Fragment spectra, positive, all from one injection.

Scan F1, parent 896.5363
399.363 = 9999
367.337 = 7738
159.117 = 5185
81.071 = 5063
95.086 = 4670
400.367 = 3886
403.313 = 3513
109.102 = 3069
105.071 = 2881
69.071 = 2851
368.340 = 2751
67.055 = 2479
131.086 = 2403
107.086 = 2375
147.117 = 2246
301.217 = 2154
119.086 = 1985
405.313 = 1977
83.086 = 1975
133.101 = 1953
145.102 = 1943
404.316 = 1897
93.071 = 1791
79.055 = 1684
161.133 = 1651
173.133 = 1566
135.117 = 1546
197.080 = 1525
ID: Small ions: 161.133 C12H17+, 159.117 C12H15+, 145.102 C11H13+, 135.117 C10H15+, 131.086 C10H11+, 119.086 C9H11+, 109.102 C8H13+, 107.086 C8H11+, 105.071 C8H9+, 95.086 C7H11+, 93.071 C7H9+, 83.086 C6H11+, 81.071 C6H9+, 79.055 C6H7+, 69.071 C5H9+, 67.055 C5H7+. No formula scored well. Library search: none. RT 15.5 min.

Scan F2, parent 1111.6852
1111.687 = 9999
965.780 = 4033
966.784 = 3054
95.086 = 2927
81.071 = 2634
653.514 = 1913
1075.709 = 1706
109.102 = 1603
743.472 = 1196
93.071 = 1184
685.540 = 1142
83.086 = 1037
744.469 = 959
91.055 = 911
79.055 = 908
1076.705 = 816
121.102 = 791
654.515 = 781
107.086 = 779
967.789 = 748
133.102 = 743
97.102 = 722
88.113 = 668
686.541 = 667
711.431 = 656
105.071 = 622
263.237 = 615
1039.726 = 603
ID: Neutral losses: HCl to 1075.709. Small ions: 133.102 C10H13+, 121.102 C9H13+, 109.102 C8H13+, 107.086 C8H11+, 105.071 C8H9+, 97.102 C7H13+, 95.086 C7H11+, 93.071 C7H9+, 91.055 C7H7+, 88.113 C5H14N+, 83.086 C6H11+, 81.071 C6H9+, 79.055 C6H7+. Often a marker: 91.055 (benzyl or tropylium); isomers are possible. No formula scored well. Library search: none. RT 15.2 min.

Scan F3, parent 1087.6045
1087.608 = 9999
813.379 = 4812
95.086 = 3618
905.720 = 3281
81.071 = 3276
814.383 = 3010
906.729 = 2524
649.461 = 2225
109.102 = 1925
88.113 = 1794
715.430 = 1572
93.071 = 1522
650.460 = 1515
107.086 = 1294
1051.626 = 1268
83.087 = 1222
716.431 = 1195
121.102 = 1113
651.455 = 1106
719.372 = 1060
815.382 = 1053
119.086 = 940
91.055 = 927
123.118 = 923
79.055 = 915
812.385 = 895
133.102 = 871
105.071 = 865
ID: Small ions: 133.102 C10H13+, 123.118 C9H15+, 121.102 C9H13+, 119.086 C9H11+, 109.102 C8H13+, 107.086 C8H11+, 105.071 C8H9+, 95.086 C7H11+, 93.071 C7H9+, 91.055 C7H7+, 88.113 C5H14N+, 83.087 C6H11+, 81.071 C6H9+, 79.055 C6H7+. Often a marker: 91.055 (benzyl or tropylium); isomers are possible. No formula scored well. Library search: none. RT 15.5 min.

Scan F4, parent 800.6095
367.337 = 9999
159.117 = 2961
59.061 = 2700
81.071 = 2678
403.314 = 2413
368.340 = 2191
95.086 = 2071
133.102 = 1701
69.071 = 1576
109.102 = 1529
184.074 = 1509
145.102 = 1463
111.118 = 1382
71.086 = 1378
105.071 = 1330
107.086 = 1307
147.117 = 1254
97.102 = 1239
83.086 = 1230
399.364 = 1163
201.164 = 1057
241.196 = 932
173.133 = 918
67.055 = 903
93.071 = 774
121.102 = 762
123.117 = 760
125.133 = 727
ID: Small ions: 145.102 C11H13+, 133.102 C10H13+, 125.133 C9H17+, 123.117 C9H15+, 121.102 C9H13+, 111.118 C8H15+, 109.102 C8H13+, 107.086 C8H11+, 105.071 C8H9+, 97.102 C7H13+, 95.086 C7H11+, 93.071 C7H9+, 83.086 C6H11+, 81.071 C6H9+, 71.086 C5H11+, 69.071 C5H9+, 67.055 C5H7+, 59.061 C2H7N2+. No formula scored well. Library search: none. RT 16.0 min.

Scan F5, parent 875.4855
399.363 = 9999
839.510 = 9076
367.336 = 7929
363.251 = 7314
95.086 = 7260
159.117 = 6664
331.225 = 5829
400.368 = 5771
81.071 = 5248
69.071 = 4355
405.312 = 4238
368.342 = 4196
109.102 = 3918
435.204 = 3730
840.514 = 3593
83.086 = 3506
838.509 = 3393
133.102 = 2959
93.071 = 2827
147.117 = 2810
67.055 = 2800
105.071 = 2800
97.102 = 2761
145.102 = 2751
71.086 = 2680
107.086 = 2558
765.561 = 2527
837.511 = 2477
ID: Neutral losses: HCl to 839.510. Small ions: 133.102 C10H13+, 109.102 C8H13+, 107.086 C8H11+, 105.071 C8H9+, 97.102 C7H13+, 95.086 C7H11+, 93.071 C7H9+, 83.086 C6H11+, 81.071 C6H9+, 71.086 C5H11+, 69.071 C5H9+, 67.055 C5H7+. No formula scored well. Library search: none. RT 15.7 min.

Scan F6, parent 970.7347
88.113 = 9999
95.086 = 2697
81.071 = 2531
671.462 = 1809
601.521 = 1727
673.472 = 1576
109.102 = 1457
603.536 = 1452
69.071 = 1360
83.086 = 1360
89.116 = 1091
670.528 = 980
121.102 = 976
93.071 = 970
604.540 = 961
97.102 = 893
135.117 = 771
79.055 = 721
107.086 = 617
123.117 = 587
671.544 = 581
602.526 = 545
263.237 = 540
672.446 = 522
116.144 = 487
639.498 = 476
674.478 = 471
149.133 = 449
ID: Small ions: 135.117 C10H15+, 123.117 C9H15+, 121.102 C9H13+, 109.102 C8H13+, 107.086 C8H11+, 97.102 C7H13+, 95.086 C7H11+, 93.071 C7H9+, 88.113 C5H14N+, 83.086 C6H11+, 81.071 C6H9+, 79.055 C6H7+, 69.071 C5H9+. No formula scored well. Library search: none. RT 16.1 min.

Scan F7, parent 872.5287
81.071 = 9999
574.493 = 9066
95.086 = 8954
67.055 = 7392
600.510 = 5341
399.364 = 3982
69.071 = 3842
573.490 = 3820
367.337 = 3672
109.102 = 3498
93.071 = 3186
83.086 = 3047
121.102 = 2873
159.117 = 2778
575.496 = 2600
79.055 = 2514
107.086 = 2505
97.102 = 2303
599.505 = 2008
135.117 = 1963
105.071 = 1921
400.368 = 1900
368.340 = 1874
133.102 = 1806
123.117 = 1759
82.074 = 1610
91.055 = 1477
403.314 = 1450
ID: Small ions: 135.117 C10H15+, 133.102 C10H13+, 123.117 C9H15+, 121.102 C9H13+, 109.102 C8H13+, 107.086 C8H11+, 105.071 C8H9+, 97.102 C7H13+, 95.086 C7H11+, 93.071 C7H9+, 91.055 C7H7+, 83.086 C6H11+, 81.071 C6H9+, 79.055 C6H7+, 69.071 C5H9+, 67.055 C5H7+. No formula scored well. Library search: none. RT 15.8 min.

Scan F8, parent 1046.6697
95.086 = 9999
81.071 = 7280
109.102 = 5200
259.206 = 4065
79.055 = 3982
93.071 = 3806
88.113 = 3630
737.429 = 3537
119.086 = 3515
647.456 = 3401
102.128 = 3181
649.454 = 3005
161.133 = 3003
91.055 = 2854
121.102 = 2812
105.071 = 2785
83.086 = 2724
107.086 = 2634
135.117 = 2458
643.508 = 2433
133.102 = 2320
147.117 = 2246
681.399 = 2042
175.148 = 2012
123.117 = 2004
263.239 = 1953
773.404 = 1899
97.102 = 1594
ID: Small ions: 161.133 C12H17+, 147.117 C11H15+, 135.117 C10H15+, 133.102 C10H13+, 123.117 C9H15+, 121.102 C9H13+, 119.086 C9H11+, 109.102 C8H13+, 107.086 C8H11+, 105.071 C8H9+, 102.128 C6H16N+, 97.102 C7H13+, 95.086 C7H11+, 93.071 C7H9+, 91.055 C7H7+, 88.113 C5H14N+, 83.086 C6H11+, 81.071 C6H9+, 79.055 C6H7+. Often a marker: 91.055 (benzyl or tropylium); isomers are possible. No formula scored well. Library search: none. RT 15.5 min.

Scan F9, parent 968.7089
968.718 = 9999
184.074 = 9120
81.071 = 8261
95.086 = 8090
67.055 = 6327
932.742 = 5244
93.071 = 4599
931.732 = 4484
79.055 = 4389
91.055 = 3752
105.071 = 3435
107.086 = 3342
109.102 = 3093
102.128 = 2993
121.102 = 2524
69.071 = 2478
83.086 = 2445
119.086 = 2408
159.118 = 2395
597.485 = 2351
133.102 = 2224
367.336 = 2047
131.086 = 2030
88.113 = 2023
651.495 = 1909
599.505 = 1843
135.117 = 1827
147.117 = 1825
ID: Small ions: 159.118 C12H15+, 135.117 C10H15+, 133.102 C10H13+, 131.086 C10H11+, 121.102 C9H13+, 119.086 C9H11+, 109.102 C8H13+, 107.086 C8H11+, 105.071 C8H9+, 102.128 C6H16N+, 95.086 C7H11+, 93.071 C7H9+, 91.055 C7H7+, 88.113 C5H14N+, 83.086 C6H11+, 81.071 C6H9+, 79.055 C6H7+, 69.071 C5H9+, 67.055 C5H7+. Often a marker: 91.055 (benzyl or tropylium); isomers are possible. No formula scored well. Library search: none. RT 15.3 min.

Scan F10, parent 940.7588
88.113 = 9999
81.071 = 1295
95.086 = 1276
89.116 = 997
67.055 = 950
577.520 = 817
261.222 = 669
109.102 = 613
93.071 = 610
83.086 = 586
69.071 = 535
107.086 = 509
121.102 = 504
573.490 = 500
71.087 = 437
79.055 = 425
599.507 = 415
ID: Small ions: 121.102 C9H13+, 109.102 C8H13+, 107.086 C8H11+, 95.086 C7H11+, 93.071 C7H9+, 88.113 C5H14N+, 83.086 C6H11+, 81.071 C6H9+, 69.071 C5H9+, 67.055 C5H7+. No formula scored well. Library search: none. RT 15.7 min.

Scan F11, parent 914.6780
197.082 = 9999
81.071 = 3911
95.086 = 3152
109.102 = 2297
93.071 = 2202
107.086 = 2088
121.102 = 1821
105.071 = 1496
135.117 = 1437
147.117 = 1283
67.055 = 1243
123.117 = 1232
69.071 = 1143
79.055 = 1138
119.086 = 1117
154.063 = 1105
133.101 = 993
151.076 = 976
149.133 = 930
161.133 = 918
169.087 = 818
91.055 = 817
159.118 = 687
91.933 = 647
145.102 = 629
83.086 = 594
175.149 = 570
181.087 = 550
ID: Small ions: 161.133 C12H17+, 159.118 C12H15+, 149.133 C11H17+, 145.102 C11H13+, 135.117 C10H15+, 123.117 C9H15+, 121.102 C9H13+, 119.086 C9H11+, 109.102 C8H13+, 107.086 C8H11+, 105.071 C8H9+, 95.086 C7H11+, 93.071 C7H9+, 91.055 C7H7+, 83.086 C6H11+, 81.071 C6H9+, 79.055 C6H7+, 69.071 C5H9+, 67.055 C5H7+. No formula scored well. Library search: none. RT 15.4 min.

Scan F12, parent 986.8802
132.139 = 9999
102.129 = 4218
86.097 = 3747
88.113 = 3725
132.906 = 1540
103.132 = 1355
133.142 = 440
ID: Small ions: 132.139 C7H18NO+, 102.129 C6H16N+, 88.113 C5H14N+, 86.097 C5H12N+. Often a marker: 86.097 (leucine or isoleucine immonium); isomers are possible. No formula scored well. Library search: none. RT 16.2 min.

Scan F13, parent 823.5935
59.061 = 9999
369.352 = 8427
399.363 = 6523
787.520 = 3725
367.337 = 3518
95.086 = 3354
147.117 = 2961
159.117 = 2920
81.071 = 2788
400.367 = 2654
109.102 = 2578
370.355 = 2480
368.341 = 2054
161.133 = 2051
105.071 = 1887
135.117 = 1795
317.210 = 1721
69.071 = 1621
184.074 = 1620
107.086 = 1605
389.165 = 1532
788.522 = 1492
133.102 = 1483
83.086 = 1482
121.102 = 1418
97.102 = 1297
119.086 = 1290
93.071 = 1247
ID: Small ions: 135.117 C10H15+, 133.102 C10H13+, 121.102 C9H13+, 119.086 C9H11+, 109.102 C8H13+, 107.086 C8H11+, 105.071 C8H9+, 97.102 C7H13+, 95.086 C7H11+, 93.071 C7H9+, 83.086 C6H11+, 81.071 C6H9+, 69.071 C5H9+, 59.061 C2H7N2+. No formula scored well. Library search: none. RT 15.4 min.

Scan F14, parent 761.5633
184.074 = 9999
761.559 = 5053 <precursor>
369.353 = 4379
357.241 = 3586
59.061 = 3069 <C2H7N2+>
370.356 = 2084
725.586 = 1828
86.097 = 1669 <C5H12N+>
147.117 = 1575 <C11H15+>
95.086 = 1418 <C7H11+>
109.102 = 1238 <C8H13+>
161.133 = 1092 <C12H17+>
135.117 = 1078 <C10H15+>
81.071 = 997 <C6H9+>
125.001 = 918 <C2H6O4P+>
185.077 = 906
371.360 = 896
175.148 = 569 <C13H19+>
726.587 = 567
91.933 = 550
67.055 = 519 <C5H7+>
69.071 = 499 <C5H9+>
121.101 = 489 <C9H13+>
149.133 = 478 <C11H17+>
83.086 = 465 <C6H11+>
97.102 = 461 <C7H13+>
215.180 = 442 <C16H23+>
93.070 = 422 <C7H9+>
ID: Tentatively the lipid SM 39:7;O2 (C44H77N2O6P, [M+H]+). Estimated probability 0.53. RT 16.0 min.

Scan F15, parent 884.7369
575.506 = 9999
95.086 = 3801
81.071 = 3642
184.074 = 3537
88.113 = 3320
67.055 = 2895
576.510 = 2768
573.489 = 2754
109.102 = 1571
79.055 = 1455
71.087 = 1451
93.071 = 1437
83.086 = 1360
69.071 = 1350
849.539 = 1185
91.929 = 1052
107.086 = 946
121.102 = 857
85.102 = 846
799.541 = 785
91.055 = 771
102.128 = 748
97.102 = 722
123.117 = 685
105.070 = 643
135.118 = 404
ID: Small ions: 121.102 C9H13+, 109.102 C8H13+, 107.086 C8H11+, 105.070 C8H9+, 102.128 C6H16N+, 97.102 C7H13+, 95.086 C7H11+, 93.071 C7H9+, 91.055 C7H7+, 88.113 C5H14N+, 85.102 C6H13+, 83.086 C6H11+, 81.071 C6H9+, 79.055 C6H7+, 71.087 C5H11+, 69.071 C5H9+, 67.055 C5H7+. No formula scored well. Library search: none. RT 15.4 min.

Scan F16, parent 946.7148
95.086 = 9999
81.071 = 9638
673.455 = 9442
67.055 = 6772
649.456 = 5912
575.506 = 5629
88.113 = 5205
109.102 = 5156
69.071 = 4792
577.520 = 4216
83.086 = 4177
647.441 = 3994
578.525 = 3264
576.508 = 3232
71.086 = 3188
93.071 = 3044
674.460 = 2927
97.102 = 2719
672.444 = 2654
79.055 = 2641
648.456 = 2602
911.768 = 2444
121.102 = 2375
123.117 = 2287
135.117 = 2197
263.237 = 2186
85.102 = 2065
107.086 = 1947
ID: Small ions: 135.117 C10H15+, 123.117 C9H15+, 121.102 C9H13+, 109.102 C8H13+, 107.086 C8H11+, 97.102 C7H13+, 95.086 C7H11+, 93.071 C7H9+, 88.113 C5H14N+, 85.102 C6H13+, 83.086 C6H11+, 81.071 C6H9+, 79.055 C6H7+, 71.086 C5H11+, 69.071 C5H9+, 67.055 C5H7+. No formula scored well. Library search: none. RT 16.1 min.

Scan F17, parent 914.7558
551.506 = 9999 <C35H67O4+>
573.490 = 7504 <C37H65O4+>
81.071 = 7192 <C6H9+>
95.086 = 6699 <C7H11+>
261.222 = 5522 <C18H29O+>
88.113 = 5205 <C5H14N+>
71.086 = 4597 <C5H11+>
109.102 = 4113 <C8H13+>
67.055 = 3933 <C5H7+>
93.071 = 3144 <C7H9+>
85.102 = 2942 <C6H13+>
83.086 = 2863 <C6H11+>
69.071 = 2800 <C5H9+>
107.086 = 2600 <C8H11+>
552.508 = 2541
79.055 = 2087 <C6H7+>
243.211 = 2041 <C18H27+>
135.118 = 2018 <C10H15+>
197.081 = 2012 <C10H13O4+>
121.102 = 1907 <C9H13+>
574.493 = 1891
609.465 = 1886
123.118 = 1844 <C9H15+>
313.274 = 1811 <C19H37O3+>
97.102 = 1782 <C7H13+>
641.493 = 1684 <C44H65O3+>
149.133 = 1669 <C11H17+>
591.497 = 1617
ID: Ion formula probably C60H100NO5+. Another ion of the same compound would help confirm this. Estimated probability 0.60. RT 15.7 min.

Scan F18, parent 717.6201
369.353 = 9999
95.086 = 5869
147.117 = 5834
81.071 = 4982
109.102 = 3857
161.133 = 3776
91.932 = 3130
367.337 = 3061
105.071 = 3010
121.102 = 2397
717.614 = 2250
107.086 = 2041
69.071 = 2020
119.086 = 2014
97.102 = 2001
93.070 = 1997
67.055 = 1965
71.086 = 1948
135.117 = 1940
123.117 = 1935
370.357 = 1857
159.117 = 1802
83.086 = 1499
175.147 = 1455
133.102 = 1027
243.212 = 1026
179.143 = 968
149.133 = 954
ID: Small ions: 133.102 C10H13+, 121.102 C9H13+, 119.086 C9H11+, 109.102 C8H13+, 107.086 C8H11+, 105.071 C8H9+, 97.102 C7H13+, 95.086 C7H11+, 93.070 C7H9+, 83.086 C6H11+, 81.071 C6H9+, 71.086 C5H11+, 69.071 C5H9+, 67.055 C5H7+. Candidate ion formulas, none certain: C49H81O3+ (score 0.40, explains 91%). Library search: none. RT 16.3 min.

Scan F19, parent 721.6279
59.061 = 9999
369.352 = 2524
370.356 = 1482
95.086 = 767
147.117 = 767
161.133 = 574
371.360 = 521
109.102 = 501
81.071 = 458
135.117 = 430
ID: Small ions: 109.102 C8H13+, 95.086 C7H11+, 59.061 C2H7N2+. No formula scored well. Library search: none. RT 15.3 min.

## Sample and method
Sample origin: Homo sapiens
Instrument: Q-Exactive
Preparation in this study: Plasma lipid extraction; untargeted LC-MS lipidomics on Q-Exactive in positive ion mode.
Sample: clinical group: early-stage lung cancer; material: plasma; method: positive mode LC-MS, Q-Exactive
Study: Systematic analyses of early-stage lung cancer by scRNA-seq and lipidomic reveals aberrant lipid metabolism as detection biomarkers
